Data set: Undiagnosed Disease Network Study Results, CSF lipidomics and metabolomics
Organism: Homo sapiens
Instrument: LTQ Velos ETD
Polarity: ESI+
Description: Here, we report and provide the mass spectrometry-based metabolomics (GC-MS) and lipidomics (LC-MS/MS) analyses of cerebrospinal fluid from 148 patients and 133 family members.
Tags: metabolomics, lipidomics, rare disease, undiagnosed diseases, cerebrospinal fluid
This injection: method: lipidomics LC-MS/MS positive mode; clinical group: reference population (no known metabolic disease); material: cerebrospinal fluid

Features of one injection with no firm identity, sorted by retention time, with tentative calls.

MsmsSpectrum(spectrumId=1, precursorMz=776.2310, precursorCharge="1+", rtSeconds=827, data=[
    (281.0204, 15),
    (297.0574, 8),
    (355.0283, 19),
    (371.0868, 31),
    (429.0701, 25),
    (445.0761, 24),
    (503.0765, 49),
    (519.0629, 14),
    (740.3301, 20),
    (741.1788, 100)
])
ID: Likely siloxane background ion. A better scan would help confirm this. (p = 0.93)

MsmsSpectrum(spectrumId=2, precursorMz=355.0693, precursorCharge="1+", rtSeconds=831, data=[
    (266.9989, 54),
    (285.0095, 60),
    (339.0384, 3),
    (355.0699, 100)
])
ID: Likely siloxane background ion. (p = 0.95)

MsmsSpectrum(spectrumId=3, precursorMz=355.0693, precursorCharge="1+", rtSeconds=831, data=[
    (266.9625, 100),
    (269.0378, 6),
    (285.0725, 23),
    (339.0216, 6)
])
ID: Likely siloxane background ion. A better scan would help confirm this. (p = 0.93)

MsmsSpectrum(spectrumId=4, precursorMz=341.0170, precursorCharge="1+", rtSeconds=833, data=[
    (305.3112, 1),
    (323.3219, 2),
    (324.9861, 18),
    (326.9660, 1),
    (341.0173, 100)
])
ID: Likely inorganic or metal-containing ion. (p = 0.65)

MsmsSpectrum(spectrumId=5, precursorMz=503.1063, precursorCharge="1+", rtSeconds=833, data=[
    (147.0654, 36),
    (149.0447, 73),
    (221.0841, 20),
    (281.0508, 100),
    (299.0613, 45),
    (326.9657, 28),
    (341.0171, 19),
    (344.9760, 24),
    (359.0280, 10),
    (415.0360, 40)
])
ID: Small ions: 149.0447 C5H9O5+, 147.0654 C6H11O4+. Formula: undetermined. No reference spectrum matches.

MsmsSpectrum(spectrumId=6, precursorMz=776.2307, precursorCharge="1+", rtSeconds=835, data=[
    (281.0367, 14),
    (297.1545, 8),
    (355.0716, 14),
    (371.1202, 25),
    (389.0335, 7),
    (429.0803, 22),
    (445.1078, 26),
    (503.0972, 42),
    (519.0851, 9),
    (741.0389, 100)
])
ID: Likely siloxane background ion. A better scan would help confirm this. (p = 0.93)

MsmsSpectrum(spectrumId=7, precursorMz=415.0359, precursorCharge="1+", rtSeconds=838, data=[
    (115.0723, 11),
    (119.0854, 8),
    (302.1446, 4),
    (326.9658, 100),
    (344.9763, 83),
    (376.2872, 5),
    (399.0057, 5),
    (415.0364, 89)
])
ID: Likely inorganic or metal-containing ion. (p = 0.80)

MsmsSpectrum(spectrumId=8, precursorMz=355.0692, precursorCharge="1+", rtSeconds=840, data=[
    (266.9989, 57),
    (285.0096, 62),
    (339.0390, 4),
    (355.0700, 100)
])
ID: Likely siloxane background ion. (p = 0.95)

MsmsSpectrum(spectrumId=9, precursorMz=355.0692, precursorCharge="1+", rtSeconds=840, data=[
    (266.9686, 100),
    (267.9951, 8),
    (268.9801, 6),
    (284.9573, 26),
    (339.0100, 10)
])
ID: Likely inorganic or metal-containing ion. (p = 0.65)

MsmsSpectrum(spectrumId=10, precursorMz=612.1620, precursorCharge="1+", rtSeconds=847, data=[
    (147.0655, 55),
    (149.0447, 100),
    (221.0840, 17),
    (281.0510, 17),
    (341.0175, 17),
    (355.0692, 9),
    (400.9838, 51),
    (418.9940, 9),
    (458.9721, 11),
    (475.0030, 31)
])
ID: Likely siloxane background ion. (p = 0.95)

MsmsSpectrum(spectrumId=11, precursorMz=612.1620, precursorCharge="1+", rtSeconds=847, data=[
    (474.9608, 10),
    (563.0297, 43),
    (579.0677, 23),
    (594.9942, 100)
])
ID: Likely siloxane background ion. A better scan would help confirm this. (p = 0.93)

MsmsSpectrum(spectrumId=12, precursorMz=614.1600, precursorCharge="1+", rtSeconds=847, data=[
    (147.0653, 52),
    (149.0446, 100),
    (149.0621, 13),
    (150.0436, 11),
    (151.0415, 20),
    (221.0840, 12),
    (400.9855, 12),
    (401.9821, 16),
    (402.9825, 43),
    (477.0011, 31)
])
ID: Likely siloxane background ion. (p = 0.95)

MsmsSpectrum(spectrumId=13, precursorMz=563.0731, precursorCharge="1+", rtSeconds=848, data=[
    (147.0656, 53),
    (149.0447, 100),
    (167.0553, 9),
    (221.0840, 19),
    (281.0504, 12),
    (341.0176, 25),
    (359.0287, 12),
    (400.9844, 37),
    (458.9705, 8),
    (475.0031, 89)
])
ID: Likely siloxane background ion. (p = 0.95)

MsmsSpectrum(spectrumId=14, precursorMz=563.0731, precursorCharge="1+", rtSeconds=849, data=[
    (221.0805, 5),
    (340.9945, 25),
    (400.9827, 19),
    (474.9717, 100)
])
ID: Likely inorganic or metal-containing ion. A better scan would help confirm this. (p = 0.78)

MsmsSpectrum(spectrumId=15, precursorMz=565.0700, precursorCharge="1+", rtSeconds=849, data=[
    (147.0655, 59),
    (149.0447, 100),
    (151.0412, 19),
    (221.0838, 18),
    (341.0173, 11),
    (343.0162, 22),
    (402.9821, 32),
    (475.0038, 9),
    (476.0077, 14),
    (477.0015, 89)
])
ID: Likely siloxane background ion. (p = 0.95)

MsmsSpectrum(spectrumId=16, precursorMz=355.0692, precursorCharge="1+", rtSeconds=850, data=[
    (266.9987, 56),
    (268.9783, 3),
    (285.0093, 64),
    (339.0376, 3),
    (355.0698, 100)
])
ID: Likely siloxane background ion. (p = 0.95)

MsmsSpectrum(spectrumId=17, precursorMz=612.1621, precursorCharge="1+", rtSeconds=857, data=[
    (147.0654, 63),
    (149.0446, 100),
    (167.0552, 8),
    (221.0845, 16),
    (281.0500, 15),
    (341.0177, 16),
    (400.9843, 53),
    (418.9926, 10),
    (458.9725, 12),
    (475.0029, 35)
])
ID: Likely siloxane background ion. (p = 0.95)

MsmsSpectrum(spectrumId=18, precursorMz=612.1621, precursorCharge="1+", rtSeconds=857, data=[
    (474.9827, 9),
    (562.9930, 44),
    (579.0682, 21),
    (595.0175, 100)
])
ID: Likely siloxane background ion. A better scan would help confirm this. (p = 0.93)

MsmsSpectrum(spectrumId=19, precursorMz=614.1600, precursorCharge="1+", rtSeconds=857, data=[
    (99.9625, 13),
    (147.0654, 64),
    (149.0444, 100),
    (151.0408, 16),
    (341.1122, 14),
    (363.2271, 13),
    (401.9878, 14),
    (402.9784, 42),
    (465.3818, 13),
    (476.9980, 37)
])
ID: Likely siloxane background ion. (p = 0.95)

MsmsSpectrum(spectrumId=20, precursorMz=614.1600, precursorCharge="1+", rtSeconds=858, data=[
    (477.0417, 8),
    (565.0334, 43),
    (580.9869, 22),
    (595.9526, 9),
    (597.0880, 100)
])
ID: Likely siloxane background ion. A better scan would help confirm this. (p = 0.93)

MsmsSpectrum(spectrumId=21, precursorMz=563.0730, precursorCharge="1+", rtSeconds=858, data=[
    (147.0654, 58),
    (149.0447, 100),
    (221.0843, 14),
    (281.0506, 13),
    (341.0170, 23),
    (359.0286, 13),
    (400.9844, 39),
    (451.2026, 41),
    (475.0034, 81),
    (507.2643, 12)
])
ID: Likely siloxane background ion. (p = 0.95)

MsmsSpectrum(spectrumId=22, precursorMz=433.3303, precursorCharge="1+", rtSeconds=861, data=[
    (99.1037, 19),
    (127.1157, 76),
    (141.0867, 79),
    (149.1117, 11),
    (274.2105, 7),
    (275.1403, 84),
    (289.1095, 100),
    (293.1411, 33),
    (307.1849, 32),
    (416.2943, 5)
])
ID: Best ion formula, uncertain: C27H45O4+. A better scan would help confirm this. Some main peaks are unassigned, so the spectrum may be mixed.

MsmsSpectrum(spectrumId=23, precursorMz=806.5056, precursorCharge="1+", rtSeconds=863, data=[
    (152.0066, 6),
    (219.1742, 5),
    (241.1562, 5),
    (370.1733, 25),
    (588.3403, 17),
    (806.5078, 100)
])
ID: Tentatively CC(C)Cc1cc(Cn2c(=O)n(Cc3cc(CC(C)C)c(O)c(C(C)(C)C)c3)c(=O)n(Cc3cc(CC(C)C)c(O)c(C(C)(C)C)c3)c2=O)cc(C(C)(C)C)c1O or a related isomer (C48H69N3O6, [M+Na]+). Likely class: Benzene and substituted derivatives. (p = 0.51).
Structure candidates for C48H69N3O6 [M+Na]+, most likely first: Irganox 3114, CC(C)(C)c1cc(Cn2c(=O)n(Cc3cc(C(C)(C)C)c(O)c(C(C)(C)C)c3)c(=O)n(Cc3cc(C(C)(C)C)c(O)c(C(C)(C)C)c3)c2=O)cc(C(C)(C)C)c1O 0.30; CC(C)Cc1cc(Cn2c(=O)n(Cc3cc(CC(C)C)c(O)c(C(C)(C)C)c3)c(=O)n(Cc3cc(CC(C)C)c(O)c(C(C)(C)C)c3)c2=O)cc(C(C)(C)C)c1O 0.03; none of these 0.67
Peaks: m/z 152.0066 C3H3N3NaO3+; m/z 219.1742 C15H23O+; m/z 241.1562 C15H22NaO+; m/z 370.1733 C18H25N3NaO4+; m/z 806.5078 C48H69N3NaO6+ (precursor)

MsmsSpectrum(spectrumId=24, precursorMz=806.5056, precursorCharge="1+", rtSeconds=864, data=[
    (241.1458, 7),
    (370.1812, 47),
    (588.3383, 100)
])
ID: C48H69N3NaO6+; most likely C48H69N3O6 as [M+Na]+. No structure assigned. Likely class: Benzene and substituted derivatives. A better scan would help confirm this. (p = 0.75).
Structure candidates for C48H69N3O6 [M+Na]+, most likely first: Irganox 3114, CC(C)(C)c1cc(Cn2c(=O)n(Cc3cc(C(C)(C)C)c(O)c(C(C)(C)C)c3)c(=O)n(Cc3cc(C(C)(C)C)c(O)c(C(C)(C)C)c3)c2=O)cc(C(C)(C)C)c1O 0.30; none of these 0.70
Peaks: m/z 588.3383 C33H47N3NaO5+

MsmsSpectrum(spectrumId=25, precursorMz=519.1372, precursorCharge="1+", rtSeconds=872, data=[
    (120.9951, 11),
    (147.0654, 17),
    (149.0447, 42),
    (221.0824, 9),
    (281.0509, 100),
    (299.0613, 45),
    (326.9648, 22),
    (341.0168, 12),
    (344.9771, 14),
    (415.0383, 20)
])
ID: Small ions: 149.0447 C5H9O5+, 147.0654 C6H11O4+. Formula: undetermined. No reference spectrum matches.

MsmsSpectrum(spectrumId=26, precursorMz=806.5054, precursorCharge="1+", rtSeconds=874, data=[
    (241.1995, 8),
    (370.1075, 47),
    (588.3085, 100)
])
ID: C48H69N3NaO6+; most likely C48H69N3O6 as [M+Na]+. No structure assigned. Likely class: Benzene and substituted derivatives. A better scan would help confirm this. (p = 0.75).
Structure candidates for C48H69N3O6 [M+Na]+, most likely first: Irganox 3114, CC(C)(C)c1cc(Cn2c(=O)n(Cc3cc(C(C)(C)C)c(O)c(C(C)(C)C)c3)c(=O)n(Cc3cc(C(C)(C)C)c(O)c(C(C)(C)C)c3)c2=O)cc(C(C)(C)C)c1O 0.30; none of these 0.70
Peaks: m/z 370.1075 C23H16NO4+; m/z 588.3085 C37H43NNaO4+

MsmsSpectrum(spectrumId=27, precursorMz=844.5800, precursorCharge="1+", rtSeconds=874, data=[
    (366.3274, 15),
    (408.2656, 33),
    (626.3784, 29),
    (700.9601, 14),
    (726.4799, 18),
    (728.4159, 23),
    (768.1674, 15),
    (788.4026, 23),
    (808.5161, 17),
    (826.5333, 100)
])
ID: Best ion formula, uncertain: C49H83NO8P+. A better scan would help confirm this. Some main peaks are unassigned, so the spectrum may be mixed.

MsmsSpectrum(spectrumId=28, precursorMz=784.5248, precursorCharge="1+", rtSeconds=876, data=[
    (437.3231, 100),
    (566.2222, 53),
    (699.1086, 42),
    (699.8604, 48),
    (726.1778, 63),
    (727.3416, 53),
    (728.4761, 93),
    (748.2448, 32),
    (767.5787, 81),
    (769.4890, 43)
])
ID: Best ion formula, uncertain: C48H70N3O6+. This ion alone may not settle the call. Some main peaks are unassigned, so the spectrum may be mixed.

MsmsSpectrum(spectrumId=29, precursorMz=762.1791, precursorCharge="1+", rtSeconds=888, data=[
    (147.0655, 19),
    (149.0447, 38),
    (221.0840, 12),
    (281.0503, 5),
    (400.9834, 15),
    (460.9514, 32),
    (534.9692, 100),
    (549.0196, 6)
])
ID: Likely siloxane background ion. A better scan would help confirm this. (p = 0.93)

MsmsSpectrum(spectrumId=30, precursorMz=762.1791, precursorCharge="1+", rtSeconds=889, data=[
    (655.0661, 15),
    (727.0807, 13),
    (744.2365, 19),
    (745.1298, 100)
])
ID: Likely siloxane background ion. A better scan would help confirm this. (p = 0.93)

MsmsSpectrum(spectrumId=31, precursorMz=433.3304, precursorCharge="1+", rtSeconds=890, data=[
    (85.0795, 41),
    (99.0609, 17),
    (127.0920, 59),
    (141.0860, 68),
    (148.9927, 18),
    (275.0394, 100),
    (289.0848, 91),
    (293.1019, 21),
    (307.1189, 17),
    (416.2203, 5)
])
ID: Best ion formula, uncertain: C27H45O4+. A better scan would help confirm this. Some main peaks are unassigned, so the spectrum may be mixed.

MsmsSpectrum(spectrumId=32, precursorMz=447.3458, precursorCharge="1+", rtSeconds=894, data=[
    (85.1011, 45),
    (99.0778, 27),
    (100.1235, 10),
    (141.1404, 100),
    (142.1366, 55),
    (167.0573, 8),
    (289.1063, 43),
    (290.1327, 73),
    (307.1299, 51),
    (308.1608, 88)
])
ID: Best ion formula, uncertain: C28H47O4+. A better scan would help confirm this. Some main peaks are unassigned, so the spectrum may be mixed.

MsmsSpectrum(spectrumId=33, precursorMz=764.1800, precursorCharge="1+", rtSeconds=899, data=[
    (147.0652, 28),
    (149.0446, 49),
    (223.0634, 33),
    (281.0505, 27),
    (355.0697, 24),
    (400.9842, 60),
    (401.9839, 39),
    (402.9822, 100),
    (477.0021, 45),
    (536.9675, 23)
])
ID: Small ions: 149.0446 C5H9O5+, 147.0652 C6H11O4+. Formula: undetermined. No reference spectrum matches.

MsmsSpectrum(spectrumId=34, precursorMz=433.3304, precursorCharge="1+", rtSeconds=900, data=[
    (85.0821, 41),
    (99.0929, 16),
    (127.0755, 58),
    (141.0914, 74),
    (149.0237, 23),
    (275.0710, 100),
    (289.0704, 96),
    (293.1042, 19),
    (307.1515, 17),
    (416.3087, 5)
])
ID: Best ion formula, uncertain: C27H45O4+. A better scan would help confirm this. Some main peaks are unassigned, so the spectrum may be mixed.
